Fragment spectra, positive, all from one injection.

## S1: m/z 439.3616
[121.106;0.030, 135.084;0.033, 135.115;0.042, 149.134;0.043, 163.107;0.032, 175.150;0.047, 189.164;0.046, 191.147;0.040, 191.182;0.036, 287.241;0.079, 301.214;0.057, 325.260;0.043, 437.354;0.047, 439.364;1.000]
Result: The ion is C30H47O2+. This scan alone may not settle the call. Observed at 9.1 min.

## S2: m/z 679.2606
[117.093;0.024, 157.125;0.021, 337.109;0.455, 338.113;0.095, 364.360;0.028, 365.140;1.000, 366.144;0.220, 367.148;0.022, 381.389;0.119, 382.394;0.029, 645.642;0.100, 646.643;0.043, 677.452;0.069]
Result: Formula candidates: C33H43O15+ (score 0.43, explains 63%). Observed at 9.1 min.

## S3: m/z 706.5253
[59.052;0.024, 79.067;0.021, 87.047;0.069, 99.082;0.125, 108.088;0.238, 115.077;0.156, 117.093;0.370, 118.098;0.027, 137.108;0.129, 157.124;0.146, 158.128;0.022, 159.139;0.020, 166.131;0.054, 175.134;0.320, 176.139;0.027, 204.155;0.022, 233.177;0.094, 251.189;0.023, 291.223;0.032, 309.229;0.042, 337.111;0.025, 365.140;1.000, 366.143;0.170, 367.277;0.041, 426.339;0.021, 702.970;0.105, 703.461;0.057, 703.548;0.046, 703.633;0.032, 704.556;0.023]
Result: Best ion formula, uncertain: C41H73NO6P+. Another ion of the same compound would help confirm this. Observed at 9.2 min.

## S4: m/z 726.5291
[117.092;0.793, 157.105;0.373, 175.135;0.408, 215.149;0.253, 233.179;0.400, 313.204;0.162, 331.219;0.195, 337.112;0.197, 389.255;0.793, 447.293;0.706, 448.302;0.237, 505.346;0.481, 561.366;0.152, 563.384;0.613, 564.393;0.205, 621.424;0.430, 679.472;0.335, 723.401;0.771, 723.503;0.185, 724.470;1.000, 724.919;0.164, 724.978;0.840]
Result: Best ion formula, uncertain: C41H75NO7P+. What was isolated is the M+2 isotope of that ion. Observed at 9.2 min.

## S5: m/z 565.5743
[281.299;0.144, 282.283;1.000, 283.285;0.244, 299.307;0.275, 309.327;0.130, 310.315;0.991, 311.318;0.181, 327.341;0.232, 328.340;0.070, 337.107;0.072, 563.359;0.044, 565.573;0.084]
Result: [M+H]+ of C36H72N2O2; a weak lead is N-[2-(hexadecanoylamino)ethyl]octadecanamide, CCCCCCCCCCCCCCCCCC(=O)NCCNC(=O)CCCCCCCCCCCCCCC or something close to it. This scan alone may not settle the call. Confidence 0.67. Observed at 9.3 min.
Peak assignments: 565.573: C36H73N2O2+ (precursor) | 327.341: C20H43N2O+ | 309.327: C20H41N2+ | 299.307: C18H39N2O+ | 282.283: C18H36NO+ | 281.299: C18H37N2+
Chance of each structure for C36H72N2O2 [M+H]+: N-[2-(hexadecanoylamino)ethyl]octadecanamide, CCCCCCCCCCCCCCCCCC(=O)NCCNC(=O)CCCCCCCCCCCCCCC 0.67 | other 0.33

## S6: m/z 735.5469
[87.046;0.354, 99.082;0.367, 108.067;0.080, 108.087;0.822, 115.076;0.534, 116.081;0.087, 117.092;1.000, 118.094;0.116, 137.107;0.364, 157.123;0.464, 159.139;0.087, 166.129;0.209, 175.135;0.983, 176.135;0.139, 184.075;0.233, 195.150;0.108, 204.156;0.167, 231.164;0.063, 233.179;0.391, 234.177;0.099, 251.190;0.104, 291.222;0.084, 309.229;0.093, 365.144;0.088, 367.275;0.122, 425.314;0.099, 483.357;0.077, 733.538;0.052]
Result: Best ion formula, uncertain: C42H76N2O6P+. This scan alone may not settle the call. Confidence 0.82. Observed at 9.4 min.
Peak assignments: 159.139: C9H19O2+ | 157.123: C9H17O2+ | 137.107: C8H13N2+ | 117.092: C6H13O2+ | 115.076: C6H11O2+ | 108.067: C3H10NO3+ | 99.082: C6H11O+

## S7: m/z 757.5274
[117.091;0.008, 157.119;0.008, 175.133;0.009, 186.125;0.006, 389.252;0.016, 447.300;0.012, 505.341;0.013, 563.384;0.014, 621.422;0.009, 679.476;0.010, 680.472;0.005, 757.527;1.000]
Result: Best ion formula, uncertain: C42H75N2NaO6P+. Another ion of the same compound would help confirm this. Confidence 0.87. Observed at 9.4 min.
Peak assignments: 757.527: C42H75N2NaO6P+ (precursor) | 679.476: C36H69N2NaO6P+ loss of C6H6 | 186.125: C11H17NNa+ | 175.133: C9H19O3+ | 117.091: C6H13O2+

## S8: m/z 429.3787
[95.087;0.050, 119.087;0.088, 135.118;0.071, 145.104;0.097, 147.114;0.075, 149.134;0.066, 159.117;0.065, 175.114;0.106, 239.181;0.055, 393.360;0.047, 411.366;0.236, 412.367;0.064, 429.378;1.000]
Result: The ion is C29H49O2+. This scan alone may not settle the call. Confidence 0.95. Observed at 9.4 min.
Peak assignments: 429.378: C29H49O2+ (precursor) | 411.366: C29H47O+ loss of H2O | 175.114: C12H15O+ | 159.117: C12H15+ | 149.134: C11H17+ | 135.118: C10H15+ | 119.087: C9H11+ | 95.087: C7H11+

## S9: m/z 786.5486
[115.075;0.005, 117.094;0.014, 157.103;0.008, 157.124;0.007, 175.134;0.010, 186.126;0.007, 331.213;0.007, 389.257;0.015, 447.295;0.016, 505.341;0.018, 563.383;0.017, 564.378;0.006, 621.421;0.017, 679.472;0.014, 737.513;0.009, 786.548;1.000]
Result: A weak lead: PC O-36:6, C44H78NO7P, [M+Na]+. Another ion of the same compound would help confirm this. Confidence 0.62. Observed at 9.6 min.
Peak assignments: 786.548: C44H78NNaO7P+ (precursor) | 175.134: C9H19O3+ | 157.124: C9H17O2+ | 157.103: C12H13+ | 115.075: C6H11O2+

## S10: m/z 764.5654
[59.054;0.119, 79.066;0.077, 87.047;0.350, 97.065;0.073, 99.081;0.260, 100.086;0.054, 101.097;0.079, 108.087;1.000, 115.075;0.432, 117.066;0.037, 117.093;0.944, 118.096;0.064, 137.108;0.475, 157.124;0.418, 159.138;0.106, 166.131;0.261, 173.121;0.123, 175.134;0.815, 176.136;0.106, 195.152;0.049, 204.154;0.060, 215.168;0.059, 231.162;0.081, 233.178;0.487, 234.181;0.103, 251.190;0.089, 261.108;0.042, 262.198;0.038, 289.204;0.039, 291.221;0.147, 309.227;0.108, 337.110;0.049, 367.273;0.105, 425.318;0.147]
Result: Best ion formula, uncertain: C44H79NO7P+. This scan alone may not settle the call. Confidence 0.62. Observed at 9.6 min.
Peak assignments: 425.318: C25H46O3P+ | 261.108: C8H22O7P+ | 175.134: C9H19O3+ | 159.138: C9H19O2+ | 157.124: C9H17O2+ | 117.093: C6H13O2+ | 115.075: C6H11O2+ | 101.097: C6H13O+ | 99.081: C6H11O+ | 97.065: C6H9O+

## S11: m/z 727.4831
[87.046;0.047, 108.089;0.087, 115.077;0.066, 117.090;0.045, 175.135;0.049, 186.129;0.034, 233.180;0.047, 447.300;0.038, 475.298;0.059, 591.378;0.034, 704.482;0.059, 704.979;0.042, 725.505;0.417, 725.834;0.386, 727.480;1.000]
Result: Fragments with one fitting formula: 115.077 C6H11O2+, 87.046 C4H7O2+. Observed at 9.6 min.

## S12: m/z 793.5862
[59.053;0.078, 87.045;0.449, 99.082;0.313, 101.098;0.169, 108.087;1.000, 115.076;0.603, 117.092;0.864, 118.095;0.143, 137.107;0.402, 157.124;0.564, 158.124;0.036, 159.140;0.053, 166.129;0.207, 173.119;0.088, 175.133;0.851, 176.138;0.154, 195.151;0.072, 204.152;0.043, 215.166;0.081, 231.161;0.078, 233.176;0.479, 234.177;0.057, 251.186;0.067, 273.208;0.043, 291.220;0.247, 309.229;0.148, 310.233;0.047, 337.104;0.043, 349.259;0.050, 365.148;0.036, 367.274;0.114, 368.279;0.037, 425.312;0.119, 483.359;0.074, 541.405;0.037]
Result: Fragments with one fitting formula: 159.140 C9H19O2+, 87.045 C4H7O2+. Observed at 9.8 min.

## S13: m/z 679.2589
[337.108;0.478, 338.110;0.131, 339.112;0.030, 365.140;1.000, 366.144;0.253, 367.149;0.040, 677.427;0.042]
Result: Formula candidates: C33H43O15+ (score 0.44, explains 86%); C31H44NaO15+ (score 0.09, explains 90%). Observed at 9.9 min.

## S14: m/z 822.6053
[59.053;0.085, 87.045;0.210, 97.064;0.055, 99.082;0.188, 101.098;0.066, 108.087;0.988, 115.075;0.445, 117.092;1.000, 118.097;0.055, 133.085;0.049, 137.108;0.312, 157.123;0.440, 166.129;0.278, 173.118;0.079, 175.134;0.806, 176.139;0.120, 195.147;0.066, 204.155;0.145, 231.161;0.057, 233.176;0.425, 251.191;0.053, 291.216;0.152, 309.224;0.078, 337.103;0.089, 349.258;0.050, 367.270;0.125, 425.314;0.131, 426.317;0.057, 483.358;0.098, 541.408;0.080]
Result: Fragments with one fitting formula: 137.108 C8H13N2+, 87.045 C4H7O2+. Observed at 10.0 min.

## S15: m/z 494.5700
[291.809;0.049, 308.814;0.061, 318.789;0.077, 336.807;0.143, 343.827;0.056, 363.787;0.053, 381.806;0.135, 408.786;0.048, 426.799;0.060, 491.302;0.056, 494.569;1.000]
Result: Likely inorganic or metal-containing ion. Confidence 0.80. Observed at 10.1 min.

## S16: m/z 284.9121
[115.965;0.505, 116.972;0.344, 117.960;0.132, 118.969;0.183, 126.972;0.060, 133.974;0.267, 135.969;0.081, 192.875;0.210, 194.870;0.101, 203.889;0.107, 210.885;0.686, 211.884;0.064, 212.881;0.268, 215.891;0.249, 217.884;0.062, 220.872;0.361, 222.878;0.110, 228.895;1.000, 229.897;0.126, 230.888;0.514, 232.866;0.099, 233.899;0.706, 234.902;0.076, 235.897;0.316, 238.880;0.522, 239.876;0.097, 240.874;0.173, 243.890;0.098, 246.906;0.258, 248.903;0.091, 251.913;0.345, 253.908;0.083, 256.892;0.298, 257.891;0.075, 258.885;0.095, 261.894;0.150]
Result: Likely inorganic or metal-containing ion. Confidence 0.80. Observed at 10.4 min.

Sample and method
Organism: Homo sapiens
MS platform: maXis
Preparation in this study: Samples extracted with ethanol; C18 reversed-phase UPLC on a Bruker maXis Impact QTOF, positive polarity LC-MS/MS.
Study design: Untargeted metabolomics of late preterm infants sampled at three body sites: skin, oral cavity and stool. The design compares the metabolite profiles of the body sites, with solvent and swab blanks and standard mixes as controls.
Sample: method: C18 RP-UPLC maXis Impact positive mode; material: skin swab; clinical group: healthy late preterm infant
Keywords: SEED, untargeted metabolomics, skin, fecal, oral
MassIVE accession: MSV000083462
